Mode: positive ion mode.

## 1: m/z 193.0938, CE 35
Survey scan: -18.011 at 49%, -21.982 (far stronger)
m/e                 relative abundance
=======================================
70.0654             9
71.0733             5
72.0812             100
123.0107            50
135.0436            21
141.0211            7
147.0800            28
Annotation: Likely formula C8H14N2O2 ([M+Na]+, ion C8H14N2NaO2+). Another ion of the same compound would help confirm this. Confidence 0.82. RT 6.4 min.
Fragment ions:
70.0654 C4H8N+ loss of C4H6NNaO2
72.0812 C4H10N+ loss of C4H4NNaO2

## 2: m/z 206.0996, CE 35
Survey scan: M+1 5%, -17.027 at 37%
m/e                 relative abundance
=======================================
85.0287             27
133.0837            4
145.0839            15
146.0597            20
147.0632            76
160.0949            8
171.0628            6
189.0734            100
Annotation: Reads as magnesium adduct ion (MgC8H17NO2Na+). Confidence 0.74. RT 5.3 min.

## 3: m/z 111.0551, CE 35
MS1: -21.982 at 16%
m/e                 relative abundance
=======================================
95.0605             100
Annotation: Ion formula probably C5H7N2O+. RT 6.8 min.

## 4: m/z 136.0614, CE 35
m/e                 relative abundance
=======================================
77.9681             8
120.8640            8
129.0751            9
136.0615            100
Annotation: Ion formula probably C5H6N5+. The spectrum may be mixed. RT 2.8 min.

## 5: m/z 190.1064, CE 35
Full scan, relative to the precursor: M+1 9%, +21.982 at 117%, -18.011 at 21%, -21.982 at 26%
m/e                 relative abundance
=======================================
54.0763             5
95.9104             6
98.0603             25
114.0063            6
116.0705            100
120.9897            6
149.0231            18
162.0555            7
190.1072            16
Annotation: Composition C8H16NO4+; not identified further. Class: Carboxylic acids and derivatives. This scan alone may not settle the call. Confidence 0.98. RT 19.3 min.
Fragment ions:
98.0603 C5H8NO+ loss of C3H8O3
116.0705 C5H10NO2+ loss of C3H6O2
190.1072 C8H16NO4+ (precursor)

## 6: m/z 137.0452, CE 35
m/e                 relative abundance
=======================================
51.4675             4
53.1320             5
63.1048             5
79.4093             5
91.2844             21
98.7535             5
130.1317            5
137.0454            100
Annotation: Composition C5H5N4O+; not identified further. This scan alone may not settle the call. RT 3.0 min.

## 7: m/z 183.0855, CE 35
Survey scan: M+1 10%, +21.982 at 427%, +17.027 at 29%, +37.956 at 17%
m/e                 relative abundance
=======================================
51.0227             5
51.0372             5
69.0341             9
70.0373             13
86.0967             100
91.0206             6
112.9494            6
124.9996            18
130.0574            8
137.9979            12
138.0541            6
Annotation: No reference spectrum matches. Formula: undetermined. Low-mass fragments fit 69.0341 C4H5O+. RT 6.7 min.

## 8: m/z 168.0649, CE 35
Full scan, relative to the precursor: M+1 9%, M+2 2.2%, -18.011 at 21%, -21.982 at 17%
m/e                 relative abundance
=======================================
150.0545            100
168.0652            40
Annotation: [M+H]+ of C8H9NO3; best candidate, uncertain: Pyridoxal, Cc1ncc(CO)c(C=O)c1O. Confidence 0.52. RT 3.3 min.
Fragment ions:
150.0545 C8H8NO2+ loss of H2O
168.0652 C8H10NO3+ (precursor)
Structure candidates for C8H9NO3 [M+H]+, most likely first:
Pyridoxal, Cc1ncc(CO)c(C=O)c1O (0.52)
none of these (0.48)

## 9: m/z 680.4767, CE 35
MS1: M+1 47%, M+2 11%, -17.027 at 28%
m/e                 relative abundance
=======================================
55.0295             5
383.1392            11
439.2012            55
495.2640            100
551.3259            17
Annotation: Tentatively Tris(2,4-di-tert-butylphenyl)phosphate, CC(C)(C)c1ccc(OP(=O)(Oc2ccc(C(C)(C)C)cc2C(C)(C)C)Oc2ccc(C(C)(C)C)cc2C(C)(C)C)c(C(C)(C)C)c1 or a related isomer (C42H63O4P, [M+NH4]+). Confidence 0.60. RT 23.0 min.
Fragment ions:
383.1392 C22H24O4P+
439.2012 C26H32O4P+
495.2640 C30H40O4P+ loss of C12H27N
551.3259 C34H48O4P+ loss of C8H19N
Structure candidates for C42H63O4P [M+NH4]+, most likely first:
Tris(2,4-di-tert-butylphenyl)phosphate, CC(C)(C)c1ccc(OP(=O)(Oc2ccc(C(C)(C)C)cc2C(C)(C)C)Oc2ccc(C(C)(C)C)cc2C(C)(C)C)c(C(C)(C)C)c1 (0.46)
tris(3,5-ditert-butylphenyl) phosphate, CC(C)(C)c1cc(OP(=O)(Oc2cc(C(C)(C)C)cc(C(C)(C)C)c2)Oc2cc(C(C)(C)C)cc(C(C)(C)C)c2)cc(C(C)(C)C)c1 (0.03)
none of these (0.51)

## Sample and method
Organism or sample type: Mus musculus
Mass spectrometer: Thermo Q Exactive Orbitrap
Preparation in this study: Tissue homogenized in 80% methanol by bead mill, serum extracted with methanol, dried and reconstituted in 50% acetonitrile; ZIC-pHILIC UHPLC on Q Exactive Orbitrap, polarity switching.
Health: diabetic pregnancy (hyperglycemic)
Time: embryonic day 15
Material: fetal brain
Treatment: 13C-glucose infusion of dam for 3 hours
Genotype: Akita diabetic dam
Project: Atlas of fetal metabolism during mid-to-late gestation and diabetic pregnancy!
